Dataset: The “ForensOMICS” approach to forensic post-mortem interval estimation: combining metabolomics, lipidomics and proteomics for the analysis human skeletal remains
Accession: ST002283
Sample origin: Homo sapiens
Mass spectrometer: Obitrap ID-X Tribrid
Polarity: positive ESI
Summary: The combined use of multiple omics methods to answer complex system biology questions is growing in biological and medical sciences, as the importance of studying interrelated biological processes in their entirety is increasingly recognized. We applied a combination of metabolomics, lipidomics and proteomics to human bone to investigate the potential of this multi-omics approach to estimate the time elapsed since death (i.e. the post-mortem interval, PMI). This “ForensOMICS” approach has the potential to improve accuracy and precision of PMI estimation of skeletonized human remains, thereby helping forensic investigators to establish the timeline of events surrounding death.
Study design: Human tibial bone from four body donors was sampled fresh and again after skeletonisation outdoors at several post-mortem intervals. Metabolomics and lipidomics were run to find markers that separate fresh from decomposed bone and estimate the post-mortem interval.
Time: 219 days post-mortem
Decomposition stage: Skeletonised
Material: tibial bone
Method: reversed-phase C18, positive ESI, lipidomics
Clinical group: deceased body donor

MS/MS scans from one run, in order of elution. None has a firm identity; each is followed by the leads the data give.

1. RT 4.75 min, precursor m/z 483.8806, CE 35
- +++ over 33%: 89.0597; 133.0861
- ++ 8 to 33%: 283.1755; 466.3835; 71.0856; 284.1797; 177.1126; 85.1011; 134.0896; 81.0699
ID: By mass alone: 89.0597 C4H9O2+, 85.1011 C6H13+, 81.0699 C6H9+, 71.0856 C5H11+. Commonly read as 89.0597 (polyethylene glycol unit), though other structures fit. The spectrum may be mixed.

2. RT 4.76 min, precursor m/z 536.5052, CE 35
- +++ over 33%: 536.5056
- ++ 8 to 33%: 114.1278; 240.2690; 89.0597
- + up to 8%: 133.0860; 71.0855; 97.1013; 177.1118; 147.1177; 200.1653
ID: Tentative composition C34H66NO3+. This spectrum alone may not be enough to confirm it. (p = 0.70) The spectrum may be mixed.
Peaks:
  71.0855 C5H11+
  97.1013 C7H13+
  114.1278 C7H16N+
  147.1177 C11H15+
  200.1653 C11H22NO2+
  240.2690 C16H34N+
  536.5056 C34H66NO3+ (precursor)

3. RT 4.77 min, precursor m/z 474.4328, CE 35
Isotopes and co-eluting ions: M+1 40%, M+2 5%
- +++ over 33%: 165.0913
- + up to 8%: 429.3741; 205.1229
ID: Tentative composition C31H56NO2+. (p = 0.56).
Peaks:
  165.0913 C10H13O2+

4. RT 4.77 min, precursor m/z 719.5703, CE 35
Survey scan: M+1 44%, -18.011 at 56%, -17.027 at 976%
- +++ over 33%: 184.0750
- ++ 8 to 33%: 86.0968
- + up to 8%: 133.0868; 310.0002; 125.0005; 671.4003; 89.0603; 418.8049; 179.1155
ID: Likely formula C39H79N2O7P ([M+H]+, ion C39H80N2O7P+). (p = 0.89).
Peaks:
  86.0968 C5H12N+
  125.0005 C2H6O4P+
  184.0750 C12H10NO+

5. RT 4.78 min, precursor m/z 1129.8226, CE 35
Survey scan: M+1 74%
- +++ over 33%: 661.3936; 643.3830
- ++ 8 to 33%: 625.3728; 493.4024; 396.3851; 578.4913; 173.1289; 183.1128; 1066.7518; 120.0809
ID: By mass alone: 173.1289 C8H17N2O2+, 120.0809 C8H10N+.

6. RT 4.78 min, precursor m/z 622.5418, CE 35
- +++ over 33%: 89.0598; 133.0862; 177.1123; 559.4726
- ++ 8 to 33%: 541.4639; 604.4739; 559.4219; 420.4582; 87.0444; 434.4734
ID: By mass alone: 89.0598 C4H9O2+, 87.0444 C4H7O2+. Commonly read as 89.0598 (polyethylene glycol unit), though other structures fit. The spectrum may be mixed.

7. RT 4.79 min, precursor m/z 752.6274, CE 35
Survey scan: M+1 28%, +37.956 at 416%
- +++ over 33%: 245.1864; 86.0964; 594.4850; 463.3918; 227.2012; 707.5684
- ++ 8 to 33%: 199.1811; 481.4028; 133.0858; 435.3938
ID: Precursor loses C2H7N to 707.5684. By mass alone: 86.0964 C5H12N+. Commonly read as 86.0964 (leucine or isoleucine immonium), though other structures fit.

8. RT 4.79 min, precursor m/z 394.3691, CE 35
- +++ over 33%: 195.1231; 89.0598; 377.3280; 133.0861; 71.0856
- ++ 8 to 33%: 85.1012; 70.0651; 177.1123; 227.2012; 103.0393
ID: By mass alone: 103.0393 C4H7O3+, 89.0598 C4H9O2+, 85.1012 C6H13+, 71.0856 C5H11+, 70.0651 C4H8N+. Commonly read as 89.0598 (polyethylene glycol unit), 70.0651 (proline immonium), though other structures fit.

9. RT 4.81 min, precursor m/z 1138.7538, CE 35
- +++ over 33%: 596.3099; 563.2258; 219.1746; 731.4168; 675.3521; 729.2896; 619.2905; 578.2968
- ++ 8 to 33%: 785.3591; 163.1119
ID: By mass alone: 163.1119 C11H15O+.

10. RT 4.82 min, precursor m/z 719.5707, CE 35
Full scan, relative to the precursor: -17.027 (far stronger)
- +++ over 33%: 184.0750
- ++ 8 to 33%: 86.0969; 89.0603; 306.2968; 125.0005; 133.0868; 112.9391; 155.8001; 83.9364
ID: Likely formula C39H79N2O7P ([M+H]+, ion C39H80N2O7P+). (p = 0.87).
Peaks:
  86.0969 C5H12N+
  125.0005 C2H6O4P+
  184.0750 C12H10NO+

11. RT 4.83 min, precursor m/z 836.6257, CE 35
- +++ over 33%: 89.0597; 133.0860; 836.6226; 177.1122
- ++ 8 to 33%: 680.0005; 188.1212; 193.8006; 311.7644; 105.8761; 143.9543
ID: By mass alone: 89.0597 C4H9O2+. Commonly read as 89.0597 (polyethylene glycol unit), though other structures fit.

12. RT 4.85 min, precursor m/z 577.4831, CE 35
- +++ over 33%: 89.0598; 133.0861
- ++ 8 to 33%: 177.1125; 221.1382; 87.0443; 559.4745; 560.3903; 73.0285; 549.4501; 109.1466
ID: Tentative composition C36H65O5+. This scan alone may not settle the call. (p = 0.73) The spectrum may be mixed.
Peaks:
  73.0285 C3H5O2+
  87.0443 C4H7O2+
  549.4501 C34H61O5+ loss of C2H4
  559.4745 C36H63O4+ loss of H2O

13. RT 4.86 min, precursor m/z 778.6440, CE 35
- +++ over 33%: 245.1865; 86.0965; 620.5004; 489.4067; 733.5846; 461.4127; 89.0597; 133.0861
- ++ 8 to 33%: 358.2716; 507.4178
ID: Precursor loses C2H7N to 733.5846. By mass alone: 89.0597 C4H9O2+, 86.0965 C5H12N+. Commonly read as 89.0597 (polyethylene glycol unit), 86.0965 (leucine or isoleucine immonium), though other structures fit. The spectrum may be mixed.

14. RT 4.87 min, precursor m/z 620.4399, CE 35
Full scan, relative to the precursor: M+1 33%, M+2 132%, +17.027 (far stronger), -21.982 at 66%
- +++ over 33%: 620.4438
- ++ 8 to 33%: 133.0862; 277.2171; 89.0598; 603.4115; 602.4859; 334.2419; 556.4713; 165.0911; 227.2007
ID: Precursor loses NH3 to 603.4115. By mass alone: 89.0598 C4H9O2+. Commonly read as 89.0598 (polyethylene glycol unit), though other structures fit.

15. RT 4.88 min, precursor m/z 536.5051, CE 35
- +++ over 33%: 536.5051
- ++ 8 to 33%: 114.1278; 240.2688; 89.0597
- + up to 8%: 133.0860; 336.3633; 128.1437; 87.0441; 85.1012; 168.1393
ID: Tentative composition C34H66NO3+. (p = 0.57) The spectrum may be mixed.
Peaks:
  85.1012 C6H13+
  87.0441 C4H7O2+
  114.1278 C7H16N+
  128.1437 C8H18N+
  168.1393 C10H18NO+
  240.2688 C16H34N+
  336.3633 C23H46N+
  536.5051 C34H66NO3+ (precursor)
